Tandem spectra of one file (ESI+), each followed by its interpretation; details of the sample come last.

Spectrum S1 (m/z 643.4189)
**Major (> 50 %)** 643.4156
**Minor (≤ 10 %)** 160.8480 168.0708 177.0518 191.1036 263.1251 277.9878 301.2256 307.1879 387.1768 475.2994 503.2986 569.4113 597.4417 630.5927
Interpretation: Ion formula probably C36H60NaO8+. Another ion of the same compound would help confirm this. RT = 6.6 min Collision energy 25.

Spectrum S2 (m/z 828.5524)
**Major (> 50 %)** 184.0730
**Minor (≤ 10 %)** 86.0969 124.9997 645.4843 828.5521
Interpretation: Probably PC 40:9, C48H78NO8P, as [M+H]+. RT = 6.6 min Collision energy 25.
Assigned peaks: m/z 86.0969 C5H12N+; m/z 184.0730 C5H15NO4P+; m/z 828.5521 precursor

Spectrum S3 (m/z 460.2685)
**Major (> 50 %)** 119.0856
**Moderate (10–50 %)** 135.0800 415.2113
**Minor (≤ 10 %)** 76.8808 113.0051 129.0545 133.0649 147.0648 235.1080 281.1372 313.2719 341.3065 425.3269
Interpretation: Neutral losses: C2H7N to 415.2113. Low-mass fragments fit 119.0856 C9H11+. RT = 6.6 min Collision energy 25.

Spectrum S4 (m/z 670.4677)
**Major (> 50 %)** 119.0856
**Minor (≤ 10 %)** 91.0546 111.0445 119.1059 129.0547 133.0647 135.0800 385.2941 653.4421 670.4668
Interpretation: Ion formula probably C40H64NO7+. RT = 6.7 min Collision energy 25.
Assigned peaks: m/z 119.0856 C9H11+; m/z 653.4421 C40H61O7+ (loss of NH3); m/z 670.4668 precursor

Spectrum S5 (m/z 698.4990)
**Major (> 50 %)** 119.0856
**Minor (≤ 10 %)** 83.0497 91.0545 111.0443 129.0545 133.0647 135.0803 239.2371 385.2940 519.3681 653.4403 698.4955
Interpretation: Ranked ion formulas (unconfirmed): C42H68NO7+, score 0.68. If right, neutral C42H67NO7, [M+H]+. Assuming C42H68NO7+: assigned ions: 653.4403 C40H61O7+, 129.0545 C6H9O3+, 119.0856 C9H11+. RT = 6.7 min Collision energy 25.

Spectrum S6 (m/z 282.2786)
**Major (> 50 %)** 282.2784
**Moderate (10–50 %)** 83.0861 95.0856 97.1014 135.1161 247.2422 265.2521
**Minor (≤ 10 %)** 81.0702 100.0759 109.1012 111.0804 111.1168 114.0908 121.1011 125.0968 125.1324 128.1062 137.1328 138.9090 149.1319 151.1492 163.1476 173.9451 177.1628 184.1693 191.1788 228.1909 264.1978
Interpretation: The ion is C18H36NO+. Likely class: Fatty Acyls. RT = 6.7 min Collision energy 25.
Assigned peaks: m/z 81.0702 C6H9+; m/z 83.0861 C6H11+; m/z 95.0856 C7H11+; m/z 97.1014 C7H13+; m/z 100.0759 C5H10NO+; m/z 109.1012 C8H13+; m/z 111.0804 C7H11O+; m/z 111.1168 C8H15+; m/z 114.0908 C6H12NO+; m/z 121.1011 C9H13+; m/z 125.0968 C8H13O+; m/z 125.1324 C9H17+; m/z 135.1161 C10H15+; m/z 137.1328 C10H17+; m/z 149.1319 C11H17+; m/z 151.1492 C11H19+; m/z 184.1693 C11H22NO+ (loss of C7H14); m/z 247.2422 C18H31+ (loss of H2O + NH3); m/z 265.2521 C18H33O+ (loss of NH3); m/z 282.2784 precursor

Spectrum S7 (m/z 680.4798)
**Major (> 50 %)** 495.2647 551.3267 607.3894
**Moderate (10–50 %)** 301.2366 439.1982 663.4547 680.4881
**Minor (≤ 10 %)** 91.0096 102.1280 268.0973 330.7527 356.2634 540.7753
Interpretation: The ion is C42H67NO4P+. Likely class: Organic phosphoric acids and derivatives. RT = 6.7 min Collision energy 25.
Assigned peaks: m/z 495.2647 C30H40O4P+; m/z 607.3894 C38H56O4P+ (loss of C4H11N); m/z 663.4547 C42H64O4P+ (loss of NH3); m/z 680.4881 precursor

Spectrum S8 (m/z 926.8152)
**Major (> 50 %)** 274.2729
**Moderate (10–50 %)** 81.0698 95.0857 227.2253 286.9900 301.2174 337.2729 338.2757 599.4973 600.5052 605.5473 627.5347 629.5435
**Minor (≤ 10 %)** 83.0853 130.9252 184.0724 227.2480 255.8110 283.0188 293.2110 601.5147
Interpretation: The ion is C59H108NO6+. RT = 6.7 min Collision energy 25.

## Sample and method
Organism: Mus musculus
Instrument: Thermo Q Exactive Plus Orbitrap
Genotype: wild type
Method: positive mode, reversed phase C18
Treatment: 24 h fasting then N-acetylcysteine
Time: 3 h NAC
Material: liver
Run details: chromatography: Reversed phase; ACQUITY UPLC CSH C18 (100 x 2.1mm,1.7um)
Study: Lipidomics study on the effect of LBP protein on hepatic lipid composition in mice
